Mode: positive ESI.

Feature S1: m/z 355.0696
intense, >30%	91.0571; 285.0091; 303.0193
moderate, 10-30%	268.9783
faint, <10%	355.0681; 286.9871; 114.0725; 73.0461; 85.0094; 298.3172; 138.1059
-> Reads as siloxane background ion. tR 0.1 min.

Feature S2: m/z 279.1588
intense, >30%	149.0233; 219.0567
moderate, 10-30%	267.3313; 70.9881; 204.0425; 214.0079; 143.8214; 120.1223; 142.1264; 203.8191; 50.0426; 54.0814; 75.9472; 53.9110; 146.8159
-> Likely formula C16H22O4 ([M+H]+, ion C16H23O4+). tR 0.2 min.

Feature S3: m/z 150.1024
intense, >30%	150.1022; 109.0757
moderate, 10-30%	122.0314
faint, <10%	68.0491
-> Composition C8H12N3+; not identified further. This scan alone may not settle the call. tR 0.4 min.
Annotated peaks: m/z 68.0491 C4H6N+ (C4H6N2 lost); m/z 109.0757 C6H9N2+ (C2H3N lost); m/z 150.1022 C8H12N3+ (precursor)

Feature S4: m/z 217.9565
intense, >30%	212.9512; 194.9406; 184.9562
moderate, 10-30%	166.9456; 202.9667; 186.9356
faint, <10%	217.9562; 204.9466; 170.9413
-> Reads as inorganic or metal-containing ion. tR 0.6 min.

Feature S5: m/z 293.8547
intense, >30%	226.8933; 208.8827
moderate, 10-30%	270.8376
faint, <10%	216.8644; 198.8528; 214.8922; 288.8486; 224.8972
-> Reads as inorganic or metal-containing ion. tR 0.6 min.

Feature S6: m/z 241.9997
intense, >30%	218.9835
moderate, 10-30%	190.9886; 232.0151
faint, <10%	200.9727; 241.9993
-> Reads as inorganic or metal-containing ion. tR 0.6 min.

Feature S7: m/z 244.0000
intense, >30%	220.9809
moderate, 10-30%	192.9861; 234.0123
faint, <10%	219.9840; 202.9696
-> Reads as inorganic or metal-containing ion. tR 0.7 min.

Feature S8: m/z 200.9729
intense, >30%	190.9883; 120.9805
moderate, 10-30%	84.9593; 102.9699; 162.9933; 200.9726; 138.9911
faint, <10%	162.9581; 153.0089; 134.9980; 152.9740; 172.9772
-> Likely calcium adduct ion: CaC8H3NO3+. tR 0.7 min.

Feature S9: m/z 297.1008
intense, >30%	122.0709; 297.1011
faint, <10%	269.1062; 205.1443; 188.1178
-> Tentative composition C12H17N4O3S+. tR 0.8 min.
Annotated peaks: m/z 122.0709 C6H8N3+ (C6H9NO3S lost); m/z 188.1178 C11H14N3+ (CH3NO3S lost); m/z 205.1443 C11H17N4+ (CO3S lost); m/z 269.1062 C11H17N4O2S+ (CO lost); m/z 297.1011 C12H17N4O3S+ (precursor)

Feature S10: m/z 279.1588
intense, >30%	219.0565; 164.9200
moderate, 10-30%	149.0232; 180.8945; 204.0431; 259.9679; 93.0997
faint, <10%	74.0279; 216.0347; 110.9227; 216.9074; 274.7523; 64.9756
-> Composition C16H23O4+; not identified further. This scan alone may not settle the call. tR 0.9 min.

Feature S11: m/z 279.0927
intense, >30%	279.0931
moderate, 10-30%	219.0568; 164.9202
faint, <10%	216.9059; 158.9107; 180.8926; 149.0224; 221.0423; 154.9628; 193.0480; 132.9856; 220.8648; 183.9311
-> Composition C18H16OP+; not identified further. tR 0.9 min.

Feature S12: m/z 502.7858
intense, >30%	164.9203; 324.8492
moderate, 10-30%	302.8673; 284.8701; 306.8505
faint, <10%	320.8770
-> Reads as inorganic or metal-containing ion. tR 1.0 min.

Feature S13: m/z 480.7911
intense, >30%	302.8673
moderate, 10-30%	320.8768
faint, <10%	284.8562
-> Reads as inorganic or metal-containing ion. tR 1.0 min.

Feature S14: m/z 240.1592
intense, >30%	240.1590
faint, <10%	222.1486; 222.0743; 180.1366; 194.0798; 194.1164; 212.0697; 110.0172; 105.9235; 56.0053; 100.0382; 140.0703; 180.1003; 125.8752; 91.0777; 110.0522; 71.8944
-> Composition C13H22NO3+; not identified further. tR 1.1 min.

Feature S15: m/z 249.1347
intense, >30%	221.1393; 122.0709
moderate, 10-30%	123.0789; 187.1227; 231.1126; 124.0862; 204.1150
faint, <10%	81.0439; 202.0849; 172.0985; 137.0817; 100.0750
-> Likely formula C12H16N4O2 ([M+H]+, ion C12H17N4O2+). Likely class: Diazines. This scan alone may not settle the call. tR 1.1 min.
Annotated peaks: m/z 81.0439 C4H5N2+ (C8H12N2O2 lost); m/z 100.0750 C5H10NO+ (C7H7N3O lost); m/z 122.0709 C6H8N3+ (C6H9NO2 lost); m/z 123.0789 C6H9N3+•; m/z 124.0862 C6H10N3+ (C6H7NO2 lost); m/z 137.0817 C6H9N4+ (C6H8O2 lost)
Structure candidates for C12H16N4O2 [M+H]+, most likely first: 0.11 CC(=CC=CO)N(C=O)Cc1cnc(C)nc1N (in silico); 0.89 not listed

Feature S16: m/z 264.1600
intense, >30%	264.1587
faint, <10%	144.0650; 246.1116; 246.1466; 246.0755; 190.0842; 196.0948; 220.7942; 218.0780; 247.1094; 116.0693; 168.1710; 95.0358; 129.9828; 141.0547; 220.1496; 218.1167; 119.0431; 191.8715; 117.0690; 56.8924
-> Tentative composition C15H22NO3+. This scan alone may not settle the call. tR 1.1 min.

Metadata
Source given for the study: environmental samples
Mass spectrometer: Q Exactive
Preparation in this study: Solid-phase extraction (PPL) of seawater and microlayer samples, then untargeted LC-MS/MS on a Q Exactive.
Extract: solid-phase extraction (PPL)
Setting: seaspray mesocosm
Material: sea surface microlayer
Data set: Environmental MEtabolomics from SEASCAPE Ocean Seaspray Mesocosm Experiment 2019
